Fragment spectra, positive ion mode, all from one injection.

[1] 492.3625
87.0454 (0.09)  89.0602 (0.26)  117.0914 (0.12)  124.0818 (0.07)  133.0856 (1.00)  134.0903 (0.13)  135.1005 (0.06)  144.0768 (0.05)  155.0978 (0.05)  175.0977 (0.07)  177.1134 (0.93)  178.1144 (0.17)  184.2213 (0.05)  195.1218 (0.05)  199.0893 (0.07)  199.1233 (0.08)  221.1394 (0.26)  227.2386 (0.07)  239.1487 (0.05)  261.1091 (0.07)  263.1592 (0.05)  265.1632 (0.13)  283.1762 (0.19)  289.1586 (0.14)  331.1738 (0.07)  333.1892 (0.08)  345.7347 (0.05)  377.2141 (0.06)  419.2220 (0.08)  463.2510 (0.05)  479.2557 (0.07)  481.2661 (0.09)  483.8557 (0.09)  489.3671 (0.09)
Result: Low-mass fragments fit 135.1005 C6H15O3+, 133.0856 C6H13O3+, 117.0914 C6H13O2+, 89.0602 C4H9O2+. tR 443 s.

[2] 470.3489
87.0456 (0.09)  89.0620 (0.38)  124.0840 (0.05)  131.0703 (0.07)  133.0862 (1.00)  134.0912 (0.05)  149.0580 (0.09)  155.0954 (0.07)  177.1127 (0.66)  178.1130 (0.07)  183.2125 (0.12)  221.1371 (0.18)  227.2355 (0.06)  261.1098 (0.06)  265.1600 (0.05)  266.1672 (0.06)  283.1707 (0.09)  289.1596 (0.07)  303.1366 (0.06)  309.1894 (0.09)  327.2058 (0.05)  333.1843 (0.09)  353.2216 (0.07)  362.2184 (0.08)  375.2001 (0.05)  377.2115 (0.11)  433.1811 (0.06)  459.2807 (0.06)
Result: Low-mass fragments fit 133.0862 C6H13O3+, 131.0703 C6H11O3+. tR 444 s.

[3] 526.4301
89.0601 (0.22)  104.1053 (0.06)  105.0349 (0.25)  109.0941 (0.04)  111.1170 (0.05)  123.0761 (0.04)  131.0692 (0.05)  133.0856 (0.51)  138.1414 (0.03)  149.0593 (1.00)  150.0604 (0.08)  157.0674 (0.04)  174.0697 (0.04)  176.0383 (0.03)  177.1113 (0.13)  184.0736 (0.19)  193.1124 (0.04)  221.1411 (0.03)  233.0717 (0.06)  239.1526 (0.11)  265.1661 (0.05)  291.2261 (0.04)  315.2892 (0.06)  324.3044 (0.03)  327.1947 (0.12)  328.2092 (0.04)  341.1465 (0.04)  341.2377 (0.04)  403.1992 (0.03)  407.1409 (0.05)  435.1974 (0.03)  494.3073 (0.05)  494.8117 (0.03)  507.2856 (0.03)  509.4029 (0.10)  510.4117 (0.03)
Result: Best ion formula, uncertain: C27H60NO8+. tR 444 s.
Fragment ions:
111.1170: C8H15+
131.0692: C6H11O3+
149.0593: C9H9O2+
509.4029: C27H57O8+
Possible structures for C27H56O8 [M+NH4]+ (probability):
CCCCCCCCCCCCCOCCOCCOCCOCCOCCOCCOCCO: 0.27
CC(C)CCCCCCCCCCOCCOCCOCCOCCOCCOCCOCCO: 0.10
not listed: 0.63

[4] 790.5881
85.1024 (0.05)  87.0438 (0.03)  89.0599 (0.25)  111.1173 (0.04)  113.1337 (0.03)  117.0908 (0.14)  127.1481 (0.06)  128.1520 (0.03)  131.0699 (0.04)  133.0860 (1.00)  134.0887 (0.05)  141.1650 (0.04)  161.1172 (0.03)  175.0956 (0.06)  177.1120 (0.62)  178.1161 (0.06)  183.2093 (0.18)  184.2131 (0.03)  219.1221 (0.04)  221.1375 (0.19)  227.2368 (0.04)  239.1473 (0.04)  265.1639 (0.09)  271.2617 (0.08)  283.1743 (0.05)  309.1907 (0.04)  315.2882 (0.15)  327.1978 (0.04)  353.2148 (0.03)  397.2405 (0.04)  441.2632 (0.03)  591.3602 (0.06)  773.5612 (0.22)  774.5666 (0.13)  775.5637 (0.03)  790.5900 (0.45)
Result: Best ion formula, uncertain: C39H84NO14+. tR 445 s.
Fragment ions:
89.0599: C4H9O2+
117.0908: C6H13O2+
127.1481: C9H19+
131.0699: C6H11O3+
133.0860: C6H13O3+
175.0956: C8H15O4+
177.1120: C8H17O4+
183.2093: C13H27+
219.1221: C10H19O5+
221.1375: C10H21O5+
239.1473: C10H23O6+
265.1639: C12H25O6+
271.2617: C17H35O2+
283.1743: C12H27O7+
309.1907: C14H29O7+
315.2882: C19H39O3+
397.2405: C18H37O9+
773.5612: C39H81O14+
790.5900: precursor
Possible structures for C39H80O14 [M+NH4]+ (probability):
CCCCCCCCCCCCCOCCOCCOCCOCCOCCOCCOCCOCCOCCOCCOCCOCCOCCO: 0.22
CC(C)CCCCCCCCCCOCCOCCOCCOCCOCCOCCOCCOCCOCCOCCOCCOCCOCCO: 0.04
not listed: 0.74

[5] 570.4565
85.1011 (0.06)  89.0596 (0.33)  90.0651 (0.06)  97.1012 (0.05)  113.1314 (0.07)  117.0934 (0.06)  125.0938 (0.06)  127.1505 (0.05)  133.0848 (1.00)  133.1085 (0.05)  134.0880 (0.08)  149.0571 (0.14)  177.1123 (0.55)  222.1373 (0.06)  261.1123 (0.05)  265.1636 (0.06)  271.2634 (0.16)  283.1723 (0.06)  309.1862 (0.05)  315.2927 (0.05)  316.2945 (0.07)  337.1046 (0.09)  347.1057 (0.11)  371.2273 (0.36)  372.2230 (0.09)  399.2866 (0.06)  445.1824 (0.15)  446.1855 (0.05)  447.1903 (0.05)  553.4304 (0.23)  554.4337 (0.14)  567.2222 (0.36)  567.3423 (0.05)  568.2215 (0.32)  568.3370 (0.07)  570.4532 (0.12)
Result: C29H64NO9+; most likely C29H60O9 as [M+NH4]+. No structure assigned. This scan alone may not settle the call. tR 445 s.
Fragment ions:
85.1011: C6H13+
89.0596: C4H9O2+
97.1012: C7H13+
113.1314: C8H17+
133.0848: C6H13O3+
177.1123: C8H17O4+
265.1636: C12H25O6+
271.2634: C17H35O2+
371.2273: C16H35O9+
372.2230: C15H34NO9+
553.4304: C29H61O9+
570.4532: precursor
Possible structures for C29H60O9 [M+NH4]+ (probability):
CCCCCCCCCCCCCOCCOCCOCCOCCOCCOCCOCCOCCO: 0.11
not listed: 0.89

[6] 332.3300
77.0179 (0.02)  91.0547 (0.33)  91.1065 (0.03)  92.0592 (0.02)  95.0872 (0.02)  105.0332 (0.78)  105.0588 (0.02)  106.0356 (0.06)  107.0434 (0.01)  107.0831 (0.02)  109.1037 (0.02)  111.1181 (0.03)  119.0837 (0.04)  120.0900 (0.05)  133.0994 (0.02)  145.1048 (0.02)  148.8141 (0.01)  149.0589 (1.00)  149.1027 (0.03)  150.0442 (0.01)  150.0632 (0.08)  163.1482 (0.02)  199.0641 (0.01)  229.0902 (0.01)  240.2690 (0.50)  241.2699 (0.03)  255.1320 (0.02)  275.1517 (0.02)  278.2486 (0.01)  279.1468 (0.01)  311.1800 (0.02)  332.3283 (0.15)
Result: Best ion formula, uncertain: C23H42N+. Some main peaks are unassigned, so the spectrum may be mixed. tR 447 s.

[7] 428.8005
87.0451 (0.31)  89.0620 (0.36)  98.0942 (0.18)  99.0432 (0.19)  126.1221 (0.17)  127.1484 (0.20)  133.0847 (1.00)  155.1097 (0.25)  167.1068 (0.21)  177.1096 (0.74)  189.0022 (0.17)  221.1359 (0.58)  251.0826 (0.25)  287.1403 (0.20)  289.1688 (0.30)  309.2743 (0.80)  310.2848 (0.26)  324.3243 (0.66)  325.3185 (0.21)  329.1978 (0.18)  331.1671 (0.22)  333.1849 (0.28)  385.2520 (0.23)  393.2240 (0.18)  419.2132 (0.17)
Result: Low-mass fragments fit 167.1068 C10H15O2+, 127.1484 C9H19+. tR 447 s.

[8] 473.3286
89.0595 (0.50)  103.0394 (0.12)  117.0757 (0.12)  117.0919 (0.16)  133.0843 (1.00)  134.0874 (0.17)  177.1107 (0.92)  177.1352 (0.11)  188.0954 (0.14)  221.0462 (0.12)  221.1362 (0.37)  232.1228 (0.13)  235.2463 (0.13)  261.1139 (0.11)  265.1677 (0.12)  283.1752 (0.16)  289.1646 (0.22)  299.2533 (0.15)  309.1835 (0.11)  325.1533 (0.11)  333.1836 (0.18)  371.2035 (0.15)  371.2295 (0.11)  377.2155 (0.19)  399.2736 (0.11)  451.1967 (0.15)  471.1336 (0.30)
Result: Low-mass fragments fit 103.0394 C4H7O3+, 89.0595 C4H9O2+. tR 447 s.

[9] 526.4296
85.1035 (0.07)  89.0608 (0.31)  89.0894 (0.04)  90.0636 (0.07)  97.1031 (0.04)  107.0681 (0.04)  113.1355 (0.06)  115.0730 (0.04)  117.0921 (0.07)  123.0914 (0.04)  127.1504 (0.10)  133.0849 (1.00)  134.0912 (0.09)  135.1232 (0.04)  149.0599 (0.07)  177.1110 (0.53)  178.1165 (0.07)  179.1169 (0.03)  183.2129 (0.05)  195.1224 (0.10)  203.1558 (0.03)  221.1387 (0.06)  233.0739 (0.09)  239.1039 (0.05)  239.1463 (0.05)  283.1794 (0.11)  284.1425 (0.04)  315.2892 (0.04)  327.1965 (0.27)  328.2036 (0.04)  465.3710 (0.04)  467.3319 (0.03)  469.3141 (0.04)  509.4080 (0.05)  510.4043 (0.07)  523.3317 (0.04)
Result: Best ion formula, uncertain: C27H60NO8+. tR 449 s.
Fragment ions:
149.0599: C9H9O2+
195.1224: C8H19O5+
Possible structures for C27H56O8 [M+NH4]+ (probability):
CCCCCCCCCCCCCOCCOCCOCCOCCOCCOCCOCCO: 0.10
not listed: 0.90

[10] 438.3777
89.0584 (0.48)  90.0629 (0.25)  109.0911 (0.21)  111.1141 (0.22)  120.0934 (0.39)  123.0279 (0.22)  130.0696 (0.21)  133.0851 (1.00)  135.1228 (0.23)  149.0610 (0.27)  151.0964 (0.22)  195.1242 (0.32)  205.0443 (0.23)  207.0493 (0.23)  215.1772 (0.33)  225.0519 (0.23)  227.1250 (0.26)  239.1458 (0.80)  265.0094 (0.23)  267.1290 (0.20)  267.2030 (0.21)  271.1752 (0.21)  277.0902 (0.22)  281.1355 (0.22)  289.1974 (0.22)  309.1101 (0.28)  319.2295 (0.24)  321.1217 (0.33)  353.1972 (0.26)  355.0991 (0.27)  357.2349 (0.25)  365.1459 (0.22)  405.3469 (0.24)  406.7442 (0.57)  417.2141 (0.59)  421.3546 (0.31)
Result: Best ion formula, uncertain: C23H52NO6+. This scan alone may not settle the call. Some main peaks are unassigned, so the spectrum may be mixed. tR 449 s.

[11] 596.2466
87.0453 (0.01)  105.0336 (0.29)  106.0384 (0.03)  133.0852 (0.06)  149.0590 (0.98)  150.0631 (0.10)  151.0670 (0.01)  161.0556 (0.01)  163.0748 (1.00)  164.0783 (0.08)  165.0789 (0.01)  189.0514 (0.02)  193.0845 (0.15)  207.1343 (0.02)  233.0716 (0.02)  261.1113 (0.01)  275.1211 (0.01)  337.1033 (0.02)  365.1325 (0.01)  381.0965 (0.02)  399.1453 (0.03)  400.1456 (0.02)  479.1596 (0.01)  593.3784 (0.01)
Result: C32H38NO10+; most likely C32H34O10 as [M+NH4]+. No structure assigned. tR 450 s.
Fragment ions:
105.0336: C7H5O+
133.0852: C6H13O3+
149.0590: C9H9O2+
163.0748: C10H11O2+
193.0845: C11H13O3+

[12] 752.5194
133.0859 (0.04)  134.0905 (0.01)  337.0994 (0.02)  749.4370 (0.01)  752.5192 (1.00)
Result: Best ion formula, uncertain: C42H75NO8P+. This scan alone may not settle the call. tR 450 s.

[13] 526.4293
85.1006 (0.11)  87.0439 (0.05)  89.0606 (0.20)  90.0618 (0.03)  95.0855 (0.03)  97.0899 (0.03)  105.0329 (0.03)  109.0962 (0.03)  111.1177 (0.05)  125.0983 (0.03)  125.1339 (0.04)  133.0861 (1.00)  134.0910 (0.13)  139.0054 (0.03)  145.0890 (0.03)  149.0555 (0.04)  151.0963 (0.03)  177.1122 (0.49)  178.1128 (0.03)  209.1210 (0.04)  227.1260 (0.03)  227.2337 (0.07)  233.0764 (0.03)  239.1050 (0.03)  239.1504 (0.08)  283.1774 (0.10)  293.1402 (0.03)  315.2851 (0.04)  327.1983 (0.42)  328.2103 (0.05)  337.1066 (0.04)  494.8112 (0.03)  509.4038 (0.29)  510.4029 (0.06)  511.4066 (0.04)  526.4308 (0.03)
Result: C27H60NO8+; most likely C27H56O8 as [M+NH4]+. No structure assigned. This scan alone may not settle the call. tR 451 s.
Fragment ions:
85.1006: C6H13+
87.0439: C4H7O2+
509.4038: C27H57O8+
526.4308: precursor
Possible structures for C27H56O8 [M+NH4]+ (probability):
CCCCCCCCCCCCCOCCOCCOCCOCCOCCOCCOCCO: 0.15
CCCCCCCCCCCC(C)OCCOCCOCCOCCOCCOCCOCCO (in silico): 0.08
not listed: 0.77

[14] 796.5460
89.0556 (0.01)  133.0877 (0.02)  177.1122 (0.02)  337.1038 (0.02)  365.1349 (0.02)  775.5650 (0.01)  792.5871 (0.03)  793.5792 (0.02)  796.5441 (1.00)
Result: Best ion formula, uncertain: C44H79NO9P+. This scan alone may not settle the call. tR 451 s.

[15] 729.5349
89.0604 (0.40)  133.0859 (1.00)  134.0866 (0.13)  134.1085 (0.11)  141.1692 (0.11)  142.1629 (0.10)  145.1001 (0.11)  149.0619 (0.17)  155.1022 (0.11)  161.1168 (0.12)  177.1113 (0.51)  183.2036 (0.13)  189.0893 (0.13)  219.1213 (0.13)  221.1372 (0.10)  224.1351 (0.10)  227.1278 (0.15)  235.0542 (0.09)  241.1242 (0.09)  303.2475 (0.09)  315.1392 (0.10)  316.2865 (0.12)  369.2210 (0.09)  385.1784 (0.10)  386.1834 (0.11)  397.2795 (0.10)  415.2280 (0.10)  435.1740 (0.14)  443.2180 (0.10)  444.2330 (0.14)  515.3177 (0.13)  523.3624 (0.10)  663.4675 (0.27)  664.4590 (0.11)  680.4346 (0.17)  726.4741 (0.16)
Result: C37H77O13+; most likely C37H76O13 as [M+H]+. No structure assigned. tR 454 s.
Fragment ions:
89.0604: C4H9O2+
133.0859: C6H13O3+
134.1085: C10H14+•
145.1001: C11H13+
161.1168: C8H17O3+
177.1113: C8H17O4+
219.1213: C10H19O5+
221.1372: C10H21O5+
227.1278: C12H19O4+
397.2795: C19H41O8+
663.4675: C35H67O11+
Possible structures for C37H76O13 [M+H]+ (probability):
CCCCCCCCCCCCCOCCOCCOCCOCCOCCOCCOCCOCCOCCOCCOCCOCCO: 0.07
CC(C)CCCCCCCCCCOCCOCCOCCOCCOCCOCCOCCOCCOCCOCCOCCOCCO: 0.03
not listed: 0.90

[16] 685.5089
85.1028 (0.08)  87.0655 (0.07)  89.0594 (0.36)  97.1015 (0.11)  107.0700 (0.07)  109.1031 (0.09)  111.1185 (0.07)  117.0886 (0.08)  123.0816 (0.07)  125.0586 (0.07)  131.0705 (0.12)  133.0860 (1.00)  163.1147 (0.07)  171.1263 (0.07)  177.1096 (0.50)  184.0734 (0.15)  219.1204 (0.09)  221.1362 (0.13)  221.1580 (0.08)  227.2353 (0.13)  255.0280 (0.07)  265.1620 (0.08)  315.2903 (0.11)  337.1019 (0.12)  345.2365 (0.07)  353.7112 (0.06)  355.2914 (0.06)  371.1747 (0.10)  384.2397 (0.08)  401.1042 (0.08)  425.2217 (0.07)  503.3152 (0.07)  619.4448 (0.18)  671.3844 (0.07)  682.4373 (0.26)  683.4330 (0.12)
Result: Best ion formula, uncertain: C35H73O12+. Class: Organooxygen compounds. tR 455 s.
Fragment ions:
89.0594: C4H9O2+
97.1015: C7H13+
107.0700: C4H11O3+
125.0586: C7H9O2+
131.0705: C6H11O3+
133.0860: C6H13O3+
184.0734: C9H12O4+•
227.2353: C15H31O+
Possible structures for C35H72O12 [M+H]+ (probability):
CCCCCCCCCCCCCOCCOCCOCCOCCOCCOCCOCCOCCOCCOCCOCCO: 0.14
not listed: 0.86

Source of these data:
Species: Homo sapiens
Instrument: maXis
Study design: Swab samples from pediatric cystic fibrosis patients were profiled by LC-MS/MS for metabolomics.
Clinical group: pediatric cystic fibrosis
Method: maXis LC-MS/MS
Project: Pediatric CF samples
